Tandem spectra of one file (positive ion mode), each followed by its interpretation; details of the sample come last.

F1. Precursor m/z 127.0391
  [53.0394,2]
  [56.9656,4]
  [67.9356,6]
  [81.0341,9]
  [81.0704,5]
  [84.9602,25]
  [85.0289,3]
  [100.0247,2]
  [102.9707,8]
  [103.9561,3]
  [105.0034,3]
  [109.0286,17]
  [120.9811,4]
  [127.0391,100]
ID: Ion formula C6H7O3+; adduct and structure open. Retention 99 s.

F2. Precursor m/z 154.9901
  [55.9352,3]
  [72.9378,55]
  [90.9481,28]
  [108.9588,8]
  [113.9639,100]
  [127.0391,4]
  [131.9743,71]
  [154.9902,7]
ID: Reads as inorganic or metal-containing ion. Estimated probability 0.80. Retention 92 s.

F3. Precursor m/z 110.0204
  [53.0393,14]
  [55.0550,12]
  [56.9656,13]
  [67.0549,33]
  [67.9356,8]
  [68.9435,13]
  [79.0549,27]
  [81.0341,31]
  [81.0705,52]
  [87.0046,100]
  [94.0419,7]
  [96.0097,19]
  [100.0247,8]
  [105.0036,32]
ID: Probably not a sample metabolite as such: magnesium adduct ion, MgC2H4N3O+. A better scan would help confirm this. Estimated probability 0.89. Retention 77 s.

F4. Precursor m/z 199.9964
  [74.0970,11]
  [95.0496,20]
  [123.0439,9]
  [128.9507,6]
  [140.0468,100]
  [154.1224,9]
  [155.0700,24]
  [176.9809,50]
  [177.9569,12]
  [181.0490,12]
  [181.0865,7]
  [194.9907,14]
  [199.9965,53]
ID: Reads as inorganic or metal-containing ion. A better scan would help confirm this. Estimated probability 0.78. Retention 73 s.

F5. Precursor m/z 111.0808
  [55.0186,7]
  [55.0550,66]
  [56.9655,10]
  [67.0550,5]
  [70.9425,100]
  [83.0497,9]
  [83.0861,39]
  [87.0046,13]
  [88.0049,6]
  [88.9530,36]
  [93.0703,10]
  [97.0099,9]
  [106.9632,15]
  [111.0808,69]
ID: Ion formula C7H11O+; adduct and structure open. Retention 101 s.

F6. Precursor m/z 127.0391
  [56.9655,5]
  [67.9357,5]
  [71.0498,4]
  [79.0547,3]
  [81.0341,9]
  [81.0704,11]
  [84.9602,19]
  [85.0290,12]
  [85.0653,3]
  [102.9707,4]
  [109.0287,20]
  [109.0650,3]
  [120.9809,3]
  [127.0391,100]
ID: Ion formula probably C6H7O3+. Retention 69 s.

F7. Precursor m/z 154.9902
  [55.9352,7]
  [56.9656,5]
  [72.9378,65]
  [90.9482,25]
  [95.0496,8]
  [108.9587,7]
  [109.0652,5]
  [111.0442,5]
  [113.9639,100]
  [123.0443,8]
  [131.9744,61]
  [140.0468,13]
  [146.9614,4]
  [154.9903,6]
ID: Reads as inorganic or metal-containing ion. Estimated probability 0.80. Retention 61 s.

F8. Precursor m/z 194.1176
  [56.9654,3]
  [58.0659,20] "C3H8N+"
  [58.9578,2]
  [107.0492,5] "C7H7O+"
  [107.0861,2] "C8H11+"
  [116.9680,6]
  [133.1016,2] "C10H13+"
  [135.0442,55] "C8H7O2+"
  [135.0800,6] "C9H11O+"
  [135.9198,3]
  [149.0958,3] "C10H13O+"
  [194.1175,100] "precursor"
ID: [M]+ of C11H16NO2; best candidate, uncertain: (4-carboxyphenyl)methyl-trimethylazanium, C[N+](C)(C)Cc1ccc(C(=O)O)cc1. Estimated probability 0.56. Retention 128 s.
Possible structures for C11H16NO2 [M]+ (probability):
(4-carboxyphenyl)methyl-trimethylazanium, C[N+](C)(C)Cc1ccc(C(=O)O)cc1 0.56
(3-carboxyphenyl)methyl-trimethylazanium, C[N+](C)(C)Cc1cccc(C(=O)O)c1 0.06
other 0.38

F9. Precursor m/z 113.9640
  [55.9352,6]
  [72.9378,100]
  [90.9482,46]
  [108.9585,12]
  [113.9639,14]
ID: Probably not a sample metabolite as such: iron adduct ion, FeC2H4NO+. Estimated probability 0.97. Retention 84 s.

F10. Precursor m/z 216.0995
  [152.8555,4]
  [157.0260,100] "C8H6NaO2+"
  [157.0646,7] "C11H9O+"
  [158.0734,4]
  [171.0803,11]
  [199.0276,7]
  [199.0760,5]
  [216.0996,13] "precursor"
ID: Ion C11H15NNaO2+, likely [M+Na]+ of C11H15NO2; structure open. Estimated probability 0.80. Retention 111 s.

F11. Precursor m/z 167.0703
  [84.9602,41]
  [93.0703,5] "C7H9+"
  [102.9705,11]
  [107.0857,5]
  [116.9666,10]
  [120.9806,7]
  [121.0288,18] "C7H5O2+"
  [121.0649,9] "C8H9O+"
  [125.0599,8] "C7H9O2+"
  [138.0920,8]
  [139.0754,55] "C8H11O2+"
  [139.9824,8]
  [149.0600,17] "C9H9O2+"
  [167.0702,100] "precursor"
ID: Ion C9H11O3+, likely [M+H]+ of C9H10O3; structure open. Estimated probability 0.75. Retention 86 s.

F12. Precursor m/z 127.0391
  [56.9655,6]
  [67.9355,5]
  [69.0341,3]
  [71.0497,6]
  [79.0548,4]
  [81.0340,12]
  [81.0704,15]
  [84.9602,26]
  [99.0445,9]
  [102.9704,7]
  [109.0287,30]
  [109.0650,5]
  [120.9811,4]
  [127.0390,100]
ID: Ion formula C6H7O3+; adduct and structure open. Retention 131 s.

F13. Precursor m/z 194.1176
  [58.0659,19] "C3H8N+"
  [80.9828,2]
  [91.0930,2]
  [107.0493,4] "C7H7O+"
  [121.0651,3] "C8H9O+"
  [135.0441,54] "C8H7O2+"
  [149.0953,2] "C10H13O+"
  [175.9444,2]
  [178.0489,3]
  [188.9243,4]
  [194.1177,100] "precursor"
ID: [M]+ of C11H16NO2; best candidate, uncertain: (4-carboxyphenyl)methyl-trimethylazanium, C[N+](C)(C)Cc1ccc(C(=O)O)cc1. Estimated probability 0.56. Retention 65 s.
Possible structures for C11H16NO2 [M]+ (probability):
(4-carboxyphenyl)methyl-trimethylazanium, C[N+](C)(C)Cc1ccc(C(=O)O)cc1 0.56
(3-carboxyphenyl)methyl-trimethylazanium, C[N+](C)(C)Cc1cccc(C(=O)O)c1 0.06
other 0.38

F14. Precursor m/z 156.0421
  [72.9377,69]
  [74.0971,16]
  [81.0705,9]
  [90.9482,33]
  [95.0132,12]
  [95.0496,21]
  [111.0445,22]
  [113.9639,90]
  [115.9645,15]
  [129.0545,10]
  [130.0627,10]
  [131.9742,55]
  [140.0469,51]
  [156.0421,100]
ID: Ion formula probably C8H7NNaO+. This ion alone may not settle the call. Some main peaks are unassigned, so the spectrum may be mixed. Retention 75 s.

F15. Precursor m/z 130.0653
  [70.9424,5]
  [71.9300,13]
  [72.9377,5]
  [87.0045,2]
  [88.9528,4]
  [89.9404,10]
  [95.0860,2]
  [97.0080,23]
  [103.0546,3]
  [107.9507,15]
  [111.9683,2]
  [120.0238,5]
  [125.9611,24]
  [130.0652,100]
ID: Ion formula probably C9H8N+. Retention 67 s.

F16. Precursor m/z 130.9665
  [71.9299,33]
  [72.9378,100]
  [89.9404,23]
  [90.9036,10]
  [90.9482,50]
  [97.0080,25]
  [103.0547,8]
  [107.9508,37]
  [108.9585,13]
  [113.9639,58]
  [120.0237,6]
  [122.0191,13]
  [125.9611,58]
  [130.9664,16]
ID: Reads as inorganic or metal-containing ion. Estimated probability 0.80. Retention 63 s.

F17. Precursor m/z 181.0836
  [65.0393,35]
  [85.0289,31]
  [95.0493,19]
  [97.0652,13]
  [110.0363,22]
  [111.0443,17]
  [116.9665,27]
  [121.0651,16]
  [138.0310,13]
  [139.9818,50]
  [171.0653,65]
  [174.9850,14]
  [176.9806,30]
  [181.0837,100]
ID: Low-mass fragments fit 111.0443 C6H7O2+, 97.0652 C6H9O+, 85.0289 C4H5O2+. No formula scored well. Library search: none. Retention 71 s.

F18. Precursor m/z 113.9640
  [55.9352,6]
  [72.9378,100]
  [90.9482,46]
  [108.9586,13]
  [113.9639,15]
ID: Probably not a sample metabolite as such: iron adduct ion, FeC2H4NO+. Estimated probability 0.97. Retention 115 s.

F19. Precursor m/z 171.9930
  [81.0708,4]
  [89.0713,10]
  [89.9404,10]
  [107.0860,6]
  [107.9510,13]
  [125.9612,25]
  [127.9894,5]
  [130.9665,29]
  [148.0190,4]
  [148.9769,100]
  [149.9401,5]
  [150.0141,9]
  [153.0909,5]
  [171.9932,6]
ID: Reads as inorganic or metal-containing ion. Estimated probability 0.80. Retention 113 s.

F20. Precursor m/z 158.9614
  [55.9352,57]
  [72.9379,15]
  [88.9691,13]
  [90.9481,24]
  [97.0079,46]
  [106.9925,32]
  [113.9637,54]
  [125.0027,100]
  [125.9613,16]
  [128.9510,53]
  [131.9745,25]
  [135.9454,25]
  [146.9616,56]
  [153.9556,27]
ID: Reads as inorganic or metal-containing ion. Estimated probability 0.80. Retention 119 s.

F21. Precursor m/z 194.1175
  [58.0658,19] "C3H8N+"
  [107.0497,4] "C7H7O+"
  [116.8933,2]
  [116.9682,3]
  [135.0441,58] "C8H7O2+"
  [151.0449,3]
  [177.0545,2]
  [194.1175,100] "precursor"
ID: [M]+ of C11H16NO2; best candidate, uncertain: (4-carboxyphenyl)methyl-trimethylazanium, C[N+](C)(C)Cc1ccc(C(=O)O)cc1. Estimated probability 0.57. Retention 95 s.
Possible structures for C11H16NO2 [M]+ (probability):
(4-carboxyphenyl)methyl-trimethylazanium, C[N+](C)(C)Cc1ccc(C(=O)O)cc1 0.57
(3-carboxyphenyl)methyl-trimethylazanium, C[N+](C)(C)Cc1cccc(C(=O)O)c1 0.06
other 0.37

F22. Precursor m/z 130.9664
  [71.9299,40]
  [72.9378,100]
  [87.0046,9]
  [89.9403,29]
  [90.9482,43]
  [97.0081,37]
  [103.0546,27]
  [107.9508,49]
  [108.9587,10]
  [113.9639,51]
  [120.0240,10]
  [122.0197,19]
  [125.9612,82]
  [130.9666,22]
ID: Reads as inorganic or metal-containing ion. Estimated probability 0.80. Retention 127 s.

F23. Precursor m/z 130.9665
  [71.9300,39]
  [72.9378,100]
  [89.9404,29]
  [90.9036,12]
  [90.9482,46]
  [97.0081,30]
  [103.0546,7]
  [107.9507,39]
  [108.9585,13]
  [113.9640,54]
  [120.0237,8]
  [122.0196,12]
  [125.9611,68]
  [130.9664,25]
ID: Reads as inorganic or metal-containing ion. Estimated probability 0.80. Retention 93 s.

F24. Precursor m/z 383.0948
  [185.0418,100] "C6H10NaO5+"
  [221.0425,47] "C9H10NaO5+"
  [235.2220,17]
  [269.1556,20]
  [319.0750,17]
  [354.4185,17]
  [383.0919,52] "precursor"
ID: Ion formula probably C15H20NaO10+. Estimated probability 0.81. Retention 76 s.
Possible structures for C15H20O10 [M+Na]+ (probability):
COc1cc(C(=O)O)cc(CO)c1OC1OC(CO)C(O)C(O)C1O 0.11
Benzoic acid + 1O, 2MeO, O-Hex, COc1cc(C(=O)OC2OC(CO)C(O)C(O)C2O)cc(OC)c1O 0.08
Glucosyringic acid, COc1cc(C(=O)O)cc(OC)c1OC1OC(CO)C(O)C(O)C1O 0.07
COc1cc(C(=O)OC2OC(CO)C(O)C(O)C2O)cc(O)c1OC 0.04
COc1cc(OC)c(OC2OC(CO)C(O)C(O)C2O)c(C(=O)O)c1 0.03
other 0.67

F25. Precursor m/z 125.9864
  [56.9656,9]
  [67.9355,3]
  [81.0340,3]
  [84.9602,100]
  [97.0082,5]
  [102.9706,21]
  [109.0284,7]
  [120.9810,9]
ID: Probably not a sample metabolite as such: calcium adduct ion, CaC3H4NO2+. Estimated probability 0.65. Retention 95 s.

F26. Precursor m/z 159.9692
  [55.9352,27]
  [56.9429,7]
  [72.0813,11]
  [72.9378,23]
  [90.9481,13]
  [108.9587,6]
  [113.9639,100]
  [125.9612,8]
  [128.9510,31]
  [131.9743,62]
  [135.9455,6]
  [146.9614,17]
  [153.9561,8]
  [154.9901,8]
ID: Reads as inorganic or metal-containing ion. Estimated probability 0.80. Retention 77 s.

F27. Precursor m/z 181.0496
  [65.0392,9] "C5H5+"
  [85.0290,7] "C4H5O2+"
  [93.0704,4] "C7H9+"
  [97.0653,5] "C6H9O+"
  [110.0365,6] "C6H6O2+•"
  [111.0444,5] "C6H7O2+"
  [116.9662,5]
  [125.0601,5] "C7H9O2+"
  [135.0807,5]
  [139.9820,13]
  [140.0680,4]
  [171.0652,22]
  [176.9818,4]
  [181.0495,100] "precursor"
ID: [M+H-H2O]+ of C9H10O5; best candidate, uncertain: Syringic acid, COc1cc(C(=O)O)cc(OC)c1O. Estimated probability 0.69. Retention 68 s.
Possible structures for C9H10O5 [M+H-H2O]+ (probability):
Syringic acid, COc1cc(C(=O)O)cc(OC)c1O 0.69
3-Hydroxy-4,5-dimethoxybenzoic acid, COc1cc(C(=O)O)cc(O)c1OC 0.04
other 0.27

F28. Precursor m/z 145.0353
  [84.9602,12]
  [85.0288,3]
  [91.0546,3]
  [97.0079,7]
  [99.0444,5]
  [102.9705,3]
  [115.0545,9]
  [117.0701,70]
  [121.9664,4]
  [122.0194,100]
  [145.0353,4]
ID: No formula scored well. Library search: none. Retention 100 s.

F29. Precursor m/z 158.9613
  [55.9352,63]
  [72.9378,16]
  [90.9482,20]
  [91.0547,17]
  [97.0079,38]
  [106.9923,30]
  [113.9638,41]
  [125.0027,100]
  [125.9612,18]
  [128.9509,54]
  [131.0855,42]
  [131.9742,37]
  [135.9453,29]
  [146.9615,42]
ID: Reads as inorganic or metal-containing ion. Estimated probability 0.80. Retention 89 s.

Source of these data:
Acquired on: Q Exactive
Run type: blank
Method: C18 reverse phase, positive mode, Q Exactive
Project: ONR Primary - Stool and Plasma
